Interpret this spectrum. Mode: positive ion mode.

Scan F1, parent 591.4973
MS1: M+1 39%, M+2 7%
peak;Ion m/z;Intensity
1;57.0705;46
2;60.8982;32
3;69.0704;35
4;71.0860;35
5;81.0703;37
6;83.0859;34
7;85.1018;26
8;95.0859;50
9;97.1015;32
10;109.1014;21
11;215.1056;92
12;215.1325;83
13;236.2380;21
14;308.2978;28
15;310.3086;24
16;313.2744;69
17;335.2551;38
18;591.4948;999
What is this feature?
C35H68NaO5+; most likely C35H68O5 as [M+Na]+. No structure assigned. Class: Glycerolipids. This scan alone may not settle the call. Observed at 716 s.
Fragment ions: 57.0705 C4H9+ | 69.0704 C5H9+ | 71.0860 C5H11+ | 81.0703 C6H9+ | 83.0859 C6H11+ | 85.1018 C6H13+ | 95.0859 C7H11+ | 97.1015 C7H13+ | 109.1014 C8H13+ | 313.2744 C19H37O3+ | 591.4948 precursor

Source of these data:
Sample origin: Danio rerio
MS platform: Thermo Q Exactive HF-X Orbitrap
Method: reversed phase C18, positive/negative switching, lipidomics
Genotype: tango2 mutant
Material: muscle
Time: 4 weeks
This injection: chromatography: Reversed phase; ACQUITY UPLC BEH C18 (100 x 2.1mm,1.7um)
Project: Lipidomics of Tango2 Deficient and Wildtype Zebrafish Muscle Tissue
